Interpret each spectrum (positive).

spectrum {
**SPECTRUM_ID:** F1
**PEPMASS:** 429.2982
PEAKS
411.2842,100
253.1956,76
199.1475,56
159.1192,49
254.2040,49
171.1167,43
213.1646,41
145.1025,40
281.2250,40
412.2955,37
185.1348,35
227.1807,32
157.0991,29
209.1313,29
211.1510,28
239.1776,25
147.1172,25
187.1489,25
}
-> Composition C27H41O4+; not identified further. Likely class: Steroids and steroid derivatives. Estimated probability 1.00. Elutes at 5.0 min.

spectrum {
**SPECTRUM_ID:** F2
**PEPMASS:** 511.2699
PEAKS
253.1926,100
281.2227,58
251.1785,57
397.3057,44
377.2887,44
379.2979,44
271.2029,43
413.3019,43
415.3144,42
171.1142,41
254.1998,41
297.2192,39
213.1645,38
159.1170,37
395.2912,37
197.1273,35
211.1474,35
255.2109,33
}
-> Best ion formula, uncertain: C27H43O7S+. Another ion of the same compound would help confirm this. Estimated probability 0.50. Elutes at 4.4 min.

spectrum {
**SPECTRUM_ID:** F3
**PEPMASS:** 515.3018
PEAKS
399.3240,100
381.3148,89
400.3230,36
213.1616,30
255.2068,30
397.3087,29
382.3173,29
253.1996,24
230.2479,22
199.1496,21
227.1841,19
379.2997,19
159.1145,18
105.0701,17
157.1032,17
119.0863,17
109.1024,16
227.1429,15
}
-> Composition C27H47O7S+; not identified further. Likely class: Steroids and steroid derivatives. Estimated probability 1.00. Elutes at 4.8 min.

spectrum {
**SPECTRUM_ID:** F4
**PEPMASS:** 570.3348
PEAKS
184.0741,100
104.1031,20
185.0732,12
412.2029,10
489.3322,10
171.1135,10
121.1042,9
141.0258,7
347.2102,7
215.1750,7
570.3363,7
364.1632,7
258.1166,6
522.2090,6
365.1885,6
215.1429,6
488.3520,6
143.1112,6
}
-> A weak lead: LPC 18:1;O3, C26H52NO10P, [M+H]+. A better scan would help confirm this. Estimated probability 0.86. Elutes at 3.9 min.

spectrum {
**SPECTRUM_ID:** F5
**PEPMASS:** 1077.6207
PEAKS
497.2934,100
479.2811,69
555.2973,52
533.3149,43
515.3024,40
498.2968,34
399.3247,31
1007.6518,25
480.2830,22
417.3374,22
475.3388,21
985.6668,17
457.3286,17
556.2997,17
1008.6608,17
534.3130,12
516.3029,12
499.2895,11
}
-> Best ion formula, uncertain: C54H97N2O15S2+. Another ion of the same compound would help confirm this. Estimated probability 0.56. Elutes at 4.7 min.

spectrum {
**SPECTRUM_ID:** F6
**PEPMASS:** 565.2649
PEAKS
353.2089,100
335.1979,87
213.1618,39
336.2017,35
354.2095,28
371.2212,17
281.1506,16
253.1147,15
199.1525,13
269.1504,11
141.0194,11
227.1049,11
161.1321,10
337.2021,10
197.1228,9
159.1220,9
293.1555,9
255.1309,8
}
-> Best ion formula, uncertain: C29H41O11+. Estimated probability 0.56. Elutes at 3.7 min.

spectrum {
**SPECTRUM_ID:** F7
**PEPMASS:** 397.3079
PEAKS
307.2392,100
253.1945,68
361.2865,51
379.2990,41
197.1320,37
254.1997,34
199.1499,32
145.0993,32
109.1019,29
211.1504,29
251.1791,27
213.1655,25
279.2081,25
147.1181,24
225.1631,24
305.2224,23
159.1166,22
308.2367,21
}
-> Best ion formula, uncertain: C27H41O2+. Estimated probability 0.53. Elutes at 5.0 min.

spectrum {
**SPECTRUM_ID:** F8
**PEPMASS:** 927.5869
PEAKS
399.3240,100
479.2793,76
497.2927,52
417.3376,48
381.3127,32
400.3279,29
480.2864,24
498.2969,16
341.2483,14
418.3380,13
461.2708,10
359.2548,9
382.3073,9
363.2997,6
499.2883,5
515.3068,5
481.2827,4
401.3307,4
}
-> Best ion formula, uncertain: C52H83N2O12+. A better scan would help confirm this. Estimated probability 0.79. Elutes at 4.6 min.
Possible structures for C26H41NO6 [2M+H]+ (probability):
- 30% 7-oxo-glycodeoxycholate, CC(CCC(=O)NCC(=O)O)C1CCC2C3C(=O)CC4CC(O)CCC4(C)C3CC(O)C12C
- 70% none of these

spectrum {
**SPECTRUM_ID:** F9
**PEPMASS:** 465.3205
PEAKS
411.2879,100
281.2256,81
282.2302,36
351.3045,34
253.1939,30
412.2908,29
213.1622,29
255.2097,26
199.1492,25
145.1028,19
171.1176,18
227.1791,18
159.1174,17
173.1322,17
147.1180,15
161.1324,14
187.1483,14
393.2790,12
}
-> Likely formula C27H44O6 ([M+H]+, ion C27H45O6+). Likely class: Steroids and steroid derivatives. Estimated probability 0.72. Elutes at 5.1 min.
Possible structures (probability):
- 26% CC(CC=CC(CO)C(=O)O)C1CCC2C3C(O)CC4CC(O)CCC4(C)C3CC(O)C12C as [M+H]+
- 3% CC(CC(O)CC(CO)C(=O)O)C1CCC2C3C(O)CC4CC(O)CCC4(C)C3CC(O)C12C as [M+H-H2O]+ (in silico)
- 71% none of these

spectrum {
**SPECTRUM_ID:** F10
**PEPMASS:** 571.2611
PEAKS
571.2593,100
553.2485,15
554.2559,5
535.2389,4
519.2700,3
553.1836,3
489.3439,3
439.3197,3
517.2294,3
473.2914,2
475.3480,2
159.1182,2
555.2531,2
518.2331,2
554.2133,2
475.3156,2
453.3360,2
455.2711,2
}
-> Mass differences fit H2O to 553.2485, 2 H2O to 535.2389, 3 H2O to 517.2294. Elutes at 4.7 min.

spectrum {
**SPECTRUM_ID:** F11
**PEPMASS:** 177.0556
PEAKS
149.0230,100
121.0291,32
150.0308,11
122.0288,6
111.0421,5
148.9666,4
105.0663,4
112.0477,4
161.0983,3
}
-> [M+H-H2O]+ of C10H10O4; best candidate, uncertain: Monoethyl phthalate, CCOC(=O)c1ccccc1C(=O)O. Likely class: Benzene and substituted derivatives. Estimated probability 0.59. Elutes at 4.9 min.
Possible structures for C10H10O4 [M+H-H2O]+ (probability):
- 59% Monoethyl phthalate, CCOC(=O)c1ccccc1C(=O)O
- 41% none of these

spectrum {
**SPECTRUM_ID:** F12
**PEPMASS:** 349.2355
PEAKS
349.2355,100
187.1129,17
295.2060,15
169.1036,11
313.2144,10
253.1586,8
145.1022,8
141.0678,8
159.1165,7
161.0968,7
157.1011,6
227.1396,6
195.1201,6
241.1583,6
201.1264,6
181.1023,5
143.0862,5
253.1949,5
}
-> Best ion formula, uncertain: C21H33O4+. Estimated probability 0.73. Elutes at 3.6 min.
Possible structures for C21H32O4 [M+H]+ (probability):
- 38% CC(=O)C1(O)CCC2C3CCC4CC(O)CCC4(C)C3C(=O)CC21C
- 5% CC(=O)C1CC(O)C2C3CC=C4CC(O)CCC4(C)C3C(O)CC12C
- 5% CC(=O)C1CCC2(O)C3CC=C4CC(O)CCC4(C)C3CC(O)C12C
- 5% CC(=O)C1(O)CCC2C3C(=O)CC4CC(O)CCC4(C)C3CCC21C
- 3% CC(=O)C1CCC2C3C(=O)CC4CC(O)CCC4(C)C3C(O)CC12C
- 44% none of these

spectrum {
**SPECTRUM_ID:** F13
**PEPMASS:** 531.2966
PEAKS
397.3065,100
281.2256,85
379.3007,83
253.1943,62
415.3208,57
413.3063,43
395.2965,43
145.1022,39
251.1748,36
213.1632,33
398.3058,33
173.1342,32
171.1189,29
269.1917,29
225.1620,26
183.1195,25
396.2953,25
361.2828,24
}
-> Best ion formula, uncertain: C27H47O8S+. Likely class: Steroids and steroid derivatives. Estimated probability 0.90. Elutes at 4.3 min.

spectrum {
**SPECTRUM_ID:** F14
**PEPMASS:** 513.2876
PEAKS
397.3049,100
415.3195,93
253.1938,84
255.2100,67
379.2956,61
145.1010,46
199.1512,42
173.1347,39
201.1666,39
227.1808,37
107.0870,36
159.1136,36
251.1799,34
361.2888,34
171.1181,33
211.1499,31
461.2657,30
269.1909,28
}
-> Peaks explained: 415.3195 C27H43O3+, 255.2100 C19H27+, 253.1938 C19H25+. Best ion formula, uncertain: C27H45O7S+. Likely class: Steroids and steroid derivatives. Estimated probability 0.69. Elutes at 4.4 min.

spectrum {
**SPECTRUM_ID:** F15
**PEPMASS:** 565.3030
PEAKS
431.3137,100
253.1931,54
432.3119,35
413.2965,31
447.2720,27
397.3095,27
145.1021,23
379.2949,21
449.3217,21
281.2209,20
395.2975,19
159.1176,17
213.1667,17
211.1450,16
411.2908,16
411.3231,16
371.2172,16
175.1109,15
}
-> Composition C27H49O10S+; not identified further. Elutes at 4.3 min.

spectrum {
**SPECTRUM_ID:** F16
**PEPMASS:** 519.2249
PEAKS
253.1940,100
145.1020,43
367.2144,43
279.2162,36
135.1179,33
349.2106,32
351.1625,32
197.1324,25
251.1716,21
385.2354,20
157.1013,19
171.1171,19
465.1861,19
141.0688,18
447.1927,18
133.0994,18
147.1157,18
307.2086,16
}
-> Small ions: 171.1171 C13H15+, 157.1013 C12H13+, 135.1179 C10H15+. Elutes at 3.4 min.

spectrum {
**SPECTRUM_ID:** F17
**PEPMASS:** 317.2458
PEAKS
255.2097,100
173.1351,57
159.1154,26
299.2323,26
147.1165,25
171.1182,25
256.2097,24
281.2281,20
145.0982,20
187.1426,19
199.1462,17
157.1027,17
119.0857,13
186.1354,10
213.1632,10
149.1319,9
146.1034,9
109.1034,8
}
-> Likely formula C21H32O2 ([M+H]+, ion C21H33O2+). Likely class: Steroids and steroid derivatives. A better scan would help confirm this. Estimated probability 0.74. Elutes at 4.3 min.
Possible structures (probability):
- 19% CC(=O)C1=CCC2C3CCC4CC(O)CCC4(C)C3CCC12C as [M+H]+
- 4% CC(=O)C1(O)CCC2C3CCC4CC(O)CCC4(C)C3CCC21C as [M+H-H2O]+
- 3% 3alpha,12alpha-Dihydroxy-5beta-pregnan-20-one, CC(=O)C1CCC2C3CCC4CC(O)CCC4(C)C3CC(O)C12C as [M+H-H2O]+
- 74% none of these

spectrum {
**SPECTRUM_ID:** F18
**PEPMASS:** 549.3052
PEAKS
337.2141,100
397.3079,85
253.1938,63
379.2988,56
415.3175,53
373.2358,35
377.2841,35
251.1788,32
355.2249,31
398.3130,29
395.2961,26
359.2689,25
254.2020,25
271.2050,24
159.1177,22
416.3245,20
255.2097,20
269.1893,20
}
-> Best ion formula, uncertain: C30H45O9+. Estimated probability 0.53. Elutes at 4.4 min.

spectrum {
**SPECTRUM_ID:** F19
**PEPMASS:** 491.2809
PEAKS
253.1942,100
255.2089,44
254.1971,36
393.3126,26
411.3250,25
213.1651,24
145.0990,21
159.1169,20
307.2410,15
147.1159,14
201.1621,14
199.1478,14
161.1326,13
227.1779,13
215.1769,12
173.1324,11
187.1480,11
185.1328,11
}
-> Best ion formula, uncertain: C28H43O5S+. Another ion of the same compound would help confirm this. Estimated probability 0.82. Elutes at 4.8 min.

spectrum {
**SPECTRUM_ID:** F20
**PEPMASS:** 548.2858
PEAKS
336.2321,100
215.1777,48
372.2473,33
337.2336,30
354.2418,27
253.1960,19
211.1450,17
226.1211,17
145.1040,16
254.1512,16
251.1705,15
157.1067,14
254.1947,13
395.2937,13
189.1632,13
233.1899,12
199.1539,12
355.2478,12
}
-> Best ion formula, uncertain: C26H46NO9S+. Another ion of the same compound would help confirm this. Estimated probability 0.76. Elutes at 3.9 min.

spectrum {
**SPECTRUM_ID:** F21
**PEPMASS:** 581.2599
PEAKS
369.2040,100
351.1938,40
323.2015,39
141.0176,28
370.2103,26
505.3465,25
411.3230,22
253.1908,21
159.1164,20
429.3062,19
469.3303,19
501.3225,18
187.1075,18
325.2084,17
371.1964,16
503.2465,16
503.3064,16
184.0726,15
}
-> Best ion formula, uncertain: C29H41O12+. Elutes at 4.2 min.

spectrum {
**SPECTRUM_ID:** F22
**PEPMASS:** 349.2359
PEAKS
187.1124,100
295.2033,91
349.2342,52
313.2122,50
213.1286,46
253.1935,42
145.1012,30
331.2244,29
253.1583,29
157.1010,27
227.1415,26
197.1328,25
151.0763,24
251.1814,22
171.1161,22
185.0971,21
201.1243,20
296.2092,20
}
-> Likely formula C21H32O4 ([M+H]+, ion C21H33O4+). Estimated probability 0.80. Elutes at 4.2 min.
Possible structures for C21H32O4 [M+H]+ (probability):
- 17% CC(=O)C1(O)CCC2C3CCC4CC(O)CCC4(C)C3C(=O)CC21C
- 8% 3b,15b,17a-Trihydroxy-pregnenone, CC(=O)C1(O)CC(O)C2C3CC=C4CC(O)CCC4(C)C3CCC21C
- 7% CC(=O)C1CCC2C3C(=O)CC4CC(O)CCC4(C)C3C(O)CC12C
- 6% CC(=O)C1C(O)CC2C3CCC4CC(O)CCC4(C)C3CC(=O)C21C
- 62% none of these

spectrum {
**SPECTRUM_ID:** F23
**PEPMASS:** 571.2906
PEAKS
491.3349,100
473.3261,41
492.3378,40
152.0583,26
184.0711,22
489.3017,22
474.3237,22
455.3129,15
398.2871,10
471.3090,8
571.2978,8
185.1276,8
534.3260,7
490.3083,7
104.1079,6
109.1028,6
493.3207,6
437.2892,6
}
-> Best ion formula, uncertain: C27H48NaO9S+. Likely class: Steroids and steroid derivatives. Estimated probability 0.88. Elutes at 4.1 min.
Possible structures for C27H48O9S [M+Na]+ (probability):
- 19% 5beta-scymnol sulfate, CC(CCC(O)C(CO)COS(=O)(=O)O)C1CCC2C3C(O)CC4CC(O)CCC4(C)C3CC(O)C12C
- 3% CC(C)CCCC(C)C1C(O)C(O)C2C3C(OS(=O)(=O)O)C(O)C4(O)CC(O)CCC4(C)C3CCC12C
- 78% none of these

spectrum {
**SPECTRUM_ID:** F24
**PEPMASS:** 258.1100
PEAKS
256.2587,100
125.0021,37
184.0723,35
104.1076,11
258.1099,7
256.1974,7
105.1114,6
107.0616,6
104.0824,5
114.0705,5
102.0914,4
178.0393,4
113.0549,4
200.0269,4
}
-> Best ion formula, uncertain: C8H21NO6P+. Elutes at 0.3 min.

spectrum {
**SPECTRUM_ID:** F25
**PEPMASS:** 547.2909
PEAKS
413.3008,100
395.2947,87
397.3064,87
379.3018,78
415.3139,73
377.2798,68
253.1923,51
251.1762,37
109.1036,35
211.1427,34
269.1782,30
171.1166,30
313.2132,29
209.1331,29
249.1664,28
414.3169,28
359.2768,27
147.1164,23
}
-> Composition C27H47O9S+; not identified further. A better scan would help confirm this. Some main peaks are unassigned, so the spectrum may be mixed. Elutes at 4.1 min.

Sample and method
Source given for the study: animalia
Instrument: maXis
Preparation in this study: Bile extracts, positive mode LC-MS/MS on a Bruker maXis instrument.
Material: bile
Method: positive mode LC-MS/MS, maXis
Title: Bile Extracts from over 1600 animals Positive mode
